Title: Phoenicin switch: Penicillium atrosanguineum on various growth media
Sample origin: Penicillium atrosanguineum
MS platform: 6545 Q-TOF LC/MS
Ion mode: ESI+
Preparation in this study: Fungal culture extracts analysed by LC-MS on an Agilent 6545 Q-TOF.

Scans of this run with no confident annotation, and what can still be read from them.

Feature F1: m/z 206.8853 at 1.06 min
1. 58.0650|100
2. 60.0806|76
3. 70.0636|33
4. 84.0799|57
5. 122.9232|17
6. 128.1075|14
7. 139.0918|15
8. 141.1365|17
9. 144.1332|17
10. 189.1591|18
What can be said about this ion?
No confident match or formula.

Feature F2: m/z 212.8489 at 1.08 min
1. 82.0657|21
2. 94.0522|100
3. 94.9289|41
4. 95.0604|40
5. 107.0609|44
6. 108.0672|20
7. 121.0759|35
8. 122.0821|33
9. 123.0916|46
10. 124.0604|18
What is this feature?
Unassigned.

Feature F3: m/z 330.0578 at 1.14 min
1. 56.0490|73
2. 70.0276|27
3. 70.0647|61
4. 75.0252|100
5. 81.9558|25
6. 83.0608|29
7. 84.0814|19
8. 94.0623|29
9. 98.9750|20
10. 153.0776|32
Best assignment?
Small ions: 83.0608 C4H7N2+, 70.0647 C4H8N+, 56.0490 C3H6N+. Possible markers: 70.0647 (proline immonium).

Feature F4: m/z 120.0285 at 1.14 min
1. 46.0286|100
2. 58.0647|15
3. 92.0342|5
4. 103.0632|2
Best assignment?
Likely formula C3H5NO4 ([M+H]+, ion C3H6NO4+). (p = 0.77).
Candidates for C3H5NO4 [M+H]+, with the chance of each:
  0.10 Hadacidin, O=CN(O)CC(=O)O
  0.90 none of these
Peaks:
  m/z 46.0286 CH4NO+ loss of C2H2O3
  m/z 92.0342 C2H6NO3+ loss of CO

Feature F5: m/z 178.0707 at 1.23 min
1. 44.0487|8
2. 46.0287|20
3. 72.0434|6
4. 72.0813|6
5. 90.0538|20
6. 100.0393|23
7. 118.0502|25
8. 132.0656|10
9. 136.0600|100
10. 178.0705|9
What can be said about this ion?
Likely formula C6H11NO5 ([M+H]+, ion C6H12NO5+). (p = 0.83).
Peaks:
  m/z 44.0487 C2H6N+
  m/z 46.0287 CH4NO+
  m/z 72.0434 C3H6NO+
  m/z 72.0813 C4H10N+
  m/z 100.0393 C4H6NO2+ loss of C2H6O3
  m/z 118.0502 C4H8NO3+ loss of C2H4O2
  m/z 132.0656 C5H10NO3+ loss of CH2O2
  m/z 136.0600 C4H10NO4+ loss of C2H2O
  m/z 178.0705 precursor

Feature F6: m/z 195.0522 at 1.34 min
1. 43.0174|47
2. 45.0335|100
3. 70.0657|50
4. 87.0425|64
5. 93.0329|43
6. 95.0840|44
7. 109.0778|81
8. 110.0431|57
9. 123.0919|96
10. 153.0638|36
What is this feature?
Tentative composition C7H12KN2O2+. Another ion of the same compound would help confirm this.

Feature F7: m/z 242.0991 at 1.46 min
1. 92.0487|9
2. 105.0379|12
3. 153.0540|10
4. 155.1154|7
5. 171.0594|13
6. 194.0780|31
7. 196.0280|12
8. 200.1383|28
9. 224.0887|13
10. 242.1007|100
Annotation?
[M+Na]+ of C9H17NO5; a weak lead is pantothenic acid, CC(C)(CO)C(O)C(=O)NCCC(=O)O or something close to it.

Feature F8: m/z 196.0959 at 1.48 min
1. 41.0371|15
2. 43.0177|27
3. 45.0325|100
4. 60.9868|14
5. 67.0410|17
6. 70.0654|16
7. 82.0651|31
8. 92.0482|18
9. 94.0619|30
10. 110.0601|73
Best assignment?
Likely formula C10H13NO3 ([M+H]+, ion C10H14NO3+). (p = 0.80).
Peaks:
  m/z 43.0177 C2H3O+
  m/z 45.0325 C2H5O+
  m/z 70.0654 C4H8N+
  m/z 82.0651 C5H8N+
  m/z 110.0601 C6H8NO+ loss of C4H6O2

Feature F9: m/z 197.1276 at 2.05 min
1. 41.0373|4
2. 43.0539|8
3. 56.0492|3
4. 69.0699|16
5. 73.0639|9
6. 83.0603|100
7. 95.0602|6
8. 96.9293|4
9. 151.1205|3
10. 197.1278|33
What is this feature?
Likely formula C10H16N2O2 ([M+H]+, ion C10H17N2O2+). (p = 0.73).
Peaks:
  m/z 43.0539 C3H7+
  m/z 69.0699 C5H9+
  m/z 73.0639 C4H9O+
  m/z 83.0603 C4H7N2+
  m/z 95.0602 C5H7N2+
  m/z 197.1278 precursor

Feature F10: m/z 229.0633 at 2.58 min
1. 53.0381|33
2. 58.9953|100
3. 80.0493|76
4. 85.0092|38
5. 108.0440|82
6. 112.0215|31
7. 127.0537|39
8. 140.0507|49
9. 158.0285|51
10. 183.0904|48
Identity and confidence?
Tentative composition C9H13N2O3S+. (p = 0.80).
Peaks:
  m/z 53.0381 C4H5+
  m/z 58.9953 C2H3S+
  m/z 80.0493 C5H6N+
  m/z 108.0440 C6H6NO+
  m/z 112.0215 C5H6NS+

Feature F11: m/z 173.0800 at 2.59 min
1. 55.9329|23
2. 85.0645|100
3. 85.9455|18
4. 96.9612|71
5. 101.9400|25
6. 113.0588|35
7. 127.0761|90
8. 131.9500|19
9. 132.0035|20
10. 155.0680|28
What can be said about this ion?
Likely formula C8H12O4 ([M+H]+, ion C8H13O4+). This scan alone may not settle the call. (p = 0.73).
Peaks:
  m/z 85.0645 C5H9O+ loss of C3H4O3
  m/z 113.0588 C6H9O2+ loss of C2H4O2
  m/z 127.0761 C7H11O2+ loss of CH2O2

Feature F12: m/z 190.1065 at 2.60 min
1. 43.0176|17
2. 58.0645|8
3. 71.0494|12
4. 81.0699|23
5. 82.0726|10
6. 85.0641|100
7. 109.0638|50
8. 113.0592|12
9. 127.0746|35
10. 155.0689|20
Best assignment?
Likely formula C8H12O4 ([M+NH4]+, ion C8H16NO4+). (p = 0.88).
Candidates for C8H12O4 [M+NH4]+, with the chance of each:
  0.09 CC1(CCC(=O)O)CCC(=O)O1 (in silico)
  0.04 CC1(C)OC(=O)CC1CC(=O)O
  0.03 3-Isopropenylpentanedioic acid, C=C(C)C(CC(=O)O)CC(=O)O
  0.84 none of these
Peaks:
  m/z 43.0176 C2H3O+
  m/z 71.0494 C4H7O+
  m/z 81.0699 C6H9+
  m/z 85.0641 C5H9O+
  m/z 109.0638 C7H9O+ loss of CH7NO3
  m/z 113.0592 C6H9O2+ loss of C2H7NO2
  m/z 127.0746 C7H11O2+ loss of CH5NO2

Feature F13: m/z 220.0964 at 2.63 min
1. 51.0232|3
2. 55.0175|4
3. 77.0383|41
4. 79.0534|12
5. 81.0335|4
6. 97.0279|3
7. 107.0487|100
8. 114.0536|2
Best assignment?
Tentative composition C12H14NO3+. (p = 0.74).
Peaks:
  m/z 77.0383 C6H5+
  m/z 79.0534 C6H7+
  m/z 107.0487 C7H7O+

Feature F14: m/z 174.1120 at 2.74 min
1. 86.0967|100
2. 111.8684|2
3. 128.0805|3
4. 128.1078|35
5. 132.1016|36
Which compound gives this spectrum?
[M+H]+ of C8H15NO3; a weak lead is N-acetyl-l-leucine, CC(=O)NC(CC(C)C)C(=O)O or something close to it. Class: Carboxylic acids and derivatives. (p = 0.63).
Candidates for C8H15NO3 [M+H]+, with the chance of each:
  0.63 N-acetyl-l-leucine, CC(=O)NC(CC(C)C)C(=O)O
  0.06 N-Acetyl-allo-isoleucine, CCC(C)C(NC(C)=O)C(=O)O
  0.06 N-acetyl-d-norleucine, CCCCC(NC(C)=O)C(=O)O
  0.25 none of these
Peaks:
  m/z 86.0967 C5H12N+ loss of C3H4O3
  m/z 128.1078 C7H14NO+ loss of CH2O2
  m/z 132.1016 C6H14NO2+ loss of C2H2O

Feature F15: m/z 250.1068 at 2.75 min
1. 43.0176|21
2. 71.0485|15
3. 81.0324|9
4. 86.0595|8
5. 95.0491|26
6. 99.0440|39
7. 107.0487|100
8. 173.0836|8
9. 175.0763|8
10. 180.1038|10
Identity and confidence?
Tentative composition C13H16NO4+. (p = 0.90).
Peaks:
  m/z 43.0176 C2H3O+
  m/z 71.0485 C4H7O+
  m/z 86.0595 C4H8NO+
  m/z 95.0491 C6H7O+
  m/z 99.0440 C5H7O2+
  m/z 107.0487 C7H7O+

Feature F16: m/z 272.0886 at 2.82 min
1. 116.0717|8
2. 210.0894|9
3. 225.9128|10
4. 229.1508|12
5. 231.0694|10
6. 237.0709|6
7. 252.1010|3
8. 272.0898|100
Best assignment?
Composition C13H15NNaO4+; not identified further. Another ion of the same compound would help confirm this.

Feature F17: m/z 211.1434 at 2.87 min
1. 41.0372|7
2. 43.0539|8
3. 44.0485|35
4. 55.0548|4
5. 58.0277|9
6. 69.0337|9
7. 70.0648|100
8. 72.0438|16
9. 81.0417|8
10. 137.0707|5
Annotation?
[M+H]+ of C11H18N2O2; a weak lead is Cyclo(proline-leucine), CC(C)CC1NC(=O)C2CCCN2C1=O or something close to it. Class: Carboxylic acids and derivatives. (p = 0.63).
Candidates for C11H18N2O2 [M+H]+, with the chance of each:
  0.63 Cyclo(proline-leucine), CC(C)CC1NC(=O)C2CCCN2C1=O
  0.04 CC(C)C1C(=O)N2CCCC2C(=O)N1C
  0.33 none of these
Peaks:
  m/z 43.0539 C3H7+
  m/z 44.0485 C2H6N+
  m/z 55.0548 C4H7+
  m/z 69.0337 C4H5O+
  m/z 70.0648 C4H8N+
  m/z 72.0438 C3H6NO+
  m/z 137.0707 C7H9N2O+ loss of C4H10O

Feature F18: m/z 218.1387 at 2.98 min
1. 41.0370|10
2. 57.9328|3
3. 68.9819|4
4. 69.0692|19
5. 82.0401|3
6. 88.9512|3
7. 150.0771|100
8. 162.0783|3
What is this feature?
Likely formula C11H15N5 ([M+H]+, ion C11H16N5+). Class: Imidazopyrimidines. This scan alone may not settle the call. (p = 0.90).
Peaks:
  m/z 69.0692 C5H9+
  m/z 150.0771 C6H8N5+ loss of C5H8

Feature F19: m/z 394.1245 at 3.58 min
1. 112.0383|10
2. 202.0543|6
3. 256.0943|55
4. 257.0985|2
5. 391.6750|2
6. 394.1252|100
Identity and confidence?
Tentative composition C20H21NNaO6+. (p = 0.86).
Peaks:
  m/z 112.0383 C5H6NO2+
  m/z 256.0943 C13H15NNaO3+
  m/z 394.1252 precursor

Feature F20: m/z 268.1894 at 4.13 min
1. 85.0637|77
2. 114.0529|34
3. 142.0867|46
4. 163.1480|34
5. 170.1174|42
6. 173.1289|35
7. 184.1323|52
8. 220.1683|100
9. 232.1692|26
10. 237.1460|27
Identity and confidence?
Likely formula C15H25NO3 ([M+H]+, ion C15H26NO3+). (p = 0.82).
Peaks:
  m/z 142.0867 C7H12NO2+
  m/z 163.1480 C12H19+
  m/z 170.1174 C9H16NO2+ loss of C6H10O
  m/z 184.1323 C10H18NO2+ loss of C5H8O
  m/z 232.1692 C15H22NO+ loss of 2 H2O

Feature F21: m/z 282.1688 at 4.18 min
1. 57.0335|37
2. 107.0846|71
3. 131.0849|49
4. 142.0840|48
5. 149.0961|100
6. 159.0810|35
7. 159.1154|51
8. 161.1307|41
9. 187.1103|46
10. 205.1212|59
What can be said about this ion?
Composition C15H24NO4+; not identified further. This scan alone may not settle the call. (p = 0.97).
Peaks:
  m/z 57.0335 C3H5O+
  m/z 107.0846 C8H11+
  m/z 131.0849 C10H11+
  m/z 149.0961 C10H13O+

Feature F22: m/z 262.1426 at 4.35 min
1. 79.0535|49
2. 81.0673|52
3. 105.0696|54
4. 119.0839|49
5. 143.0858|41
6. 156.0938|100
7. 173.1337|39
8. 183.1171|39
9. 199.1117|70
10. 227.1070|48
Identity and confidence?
Tentative composition C15H20NO3+. (p = 0.87).
Candidates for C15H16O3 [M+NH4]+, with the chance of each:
  0.14 Dehydrozaluzanin c, C=C1C(=O)OC2C1CCC(=C)C1CC(=O)C(=C)C12
  0.10 C=C1C(=O)OC2c3c(C)c(O)cc(C)c3CCC12
  0.76 none of these
Peaks:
  m/z 79.0535 C6H7+
  m/z 105.0696 C8H9+
  m/z 143.0858 C11H11+
  m/z 156.0938 C12H12+•
  m/z 183.1171 C14H15+ loss of CH5NO3
  m/z 199.1117 C14H15O+ loss of CH5NO2
  m/z 227.1070 C15H15O2+ loss of H2O + NH3

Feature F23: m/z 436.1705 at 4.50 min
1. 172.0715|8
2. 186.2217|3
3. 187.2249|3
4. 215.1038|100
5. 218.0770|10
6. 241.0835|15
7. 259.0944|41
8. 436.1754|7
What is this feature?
Likely formula C23H27NO6 ([M+Na]+, ion C23H27NNaO6+). Another ion of the same compound would help confirm this. (p = 0.86).
Peaks:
  m/z 215.1038 C12H16NaO2+
  m/z 241.0835 C13H14NaO3+
  m/z 259.0944 C13H16NaO4+
  m/z 436.1754 precursor

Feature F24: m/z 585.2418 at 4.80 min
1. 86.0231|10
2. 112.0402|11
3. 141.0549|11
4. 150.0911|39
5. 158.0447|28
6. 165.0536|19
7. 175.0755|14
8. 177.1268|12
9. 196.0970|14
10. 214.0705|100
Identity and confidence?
Small ions: 158.0447 C6H8NO4+, 150.0911 C9H12NO+, 141.0549 C7H9O3+, 86.0231 C3H4NO2+.

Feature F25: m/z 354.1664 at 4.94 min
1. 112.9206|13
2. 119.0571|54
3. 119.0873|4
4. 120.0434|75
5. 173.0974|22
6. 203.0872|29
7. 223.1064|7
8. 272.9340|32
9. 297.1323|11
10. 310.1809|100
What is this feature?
Tentative composition C19H25NNaO4+. This scan alone may not settle the call.

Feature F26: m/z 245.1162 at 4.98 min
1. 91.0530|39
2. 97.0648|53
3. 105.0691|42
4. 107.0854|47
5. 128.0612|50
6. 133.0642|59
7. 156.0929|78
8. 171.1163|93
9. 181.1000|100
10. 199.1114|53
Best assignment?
Likely formula C15H16O3 ([M+H]+, ion C15H17O3+). (p = 0.82).
Peaks:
  m/z 97.0648 C6H9O+
  m/z 105.0691 C8H9+
  m/z 107.0854 C8H11+
  m/z 128.0612 C10H8+•
  m/z 133.0642 C9H9O+
  m/z 156.0929 C12H12+•
  m/z 171.1163 C13H15+ loss of C2H2O3
  m/z 199.1114 C14H15O+ loss of CH2O2

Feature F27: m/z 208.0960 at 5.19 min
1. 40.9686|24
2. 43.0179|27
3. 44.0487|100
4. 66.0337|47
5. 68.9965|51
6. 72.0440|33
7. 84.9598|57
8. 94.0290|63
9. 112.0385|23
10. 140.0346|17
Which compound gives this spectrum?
Tentative composition C11H14NO3+. (p = 0.86).
Peaks:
  m/z 43.0179 C2H3O+
  m/z 44.0487 C2H6N+
  m/z 66.0337 C4H4N+
  m/z 68.9965 C3HO2+
  m/z 72.0440 C3H6NO+
  m/z 94.0290 C5H4NO+
  m/z 112.0385 C5H6NO2+ loss of C6H8O
  m/z 140.0346 C6H6NO3+ loss of C5H8

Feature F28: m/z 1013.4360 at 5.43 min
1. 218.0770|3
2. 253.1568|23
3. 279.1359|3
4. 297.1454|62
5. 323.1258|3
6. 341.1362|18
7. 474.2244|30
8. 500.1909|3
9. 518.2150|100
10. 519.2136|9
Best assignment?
Tentative composition C56H66N2NaO14+. (p = 0.77).
Peaks:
  m/z 253.1568 C16H22NaO+
  m/z 297.1454 C17H22NaO3+
  m/z 341.1362 C18H22NaO5+
  m/z 474.2244 C27H33NNaO5+
  m/z 518.2150 C28H33NNaO7+

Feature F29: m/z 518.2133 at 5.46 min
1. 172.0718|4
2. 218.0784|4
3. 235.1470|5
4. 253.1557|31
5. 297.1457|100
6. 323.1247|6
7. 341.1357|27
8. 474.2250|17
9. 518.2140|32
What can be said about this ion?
Tentative composition C28H33NNaO7+. (p = 0.62).
Peaks:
  m/z 218.0784 C10H13NNaO3+
  m/z 235.1470 C18H19+
  m/z 253.1557 C16H22NaO+
  m/z 297.1457 C17H22NaO3+
  m/z 323.1247 C18H20NaO4+
  m/z 341.1357 C18H22NaO5+
  m/z 474.2250 C27H33NNaO5+ loss of CO2
  m/z 518.2140 precursor

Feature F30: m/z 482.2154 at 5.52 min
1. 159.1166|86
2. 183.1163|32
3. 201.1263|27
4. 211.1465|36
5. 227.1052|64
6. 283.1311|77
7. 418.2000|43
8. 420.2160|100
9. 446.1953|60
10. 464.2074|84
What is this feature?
Likely formula C27H31NO7 ([M+H]+, ion C27H32NO7+). (p = 0.86).
Candidates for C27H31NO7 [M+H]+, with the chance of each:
  0.10 CC(C=CC(=O)C(C)C(=O)NC(Cc1ccc(O)cc1)C(=O)O)=CC=CC(C)=CC(C)=CC(=O)O (in silico)
  0.90 none of these
Peaks:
  m/z 159.1166 C12H15+
  m/z 183.1163 C14H15+
  m/z 201.1263 C14H17O+
  m/z 418.2000 C26H28NO4+ loss of CH2O2 + H2O
  m/z 420.2160 C26H30NO4+ loss of CH2O3
  m/z 446.1953 C27H28NO5+ loss of 2 H2O
  m/z 464.2074 C27H30NO6+ loss of H2O
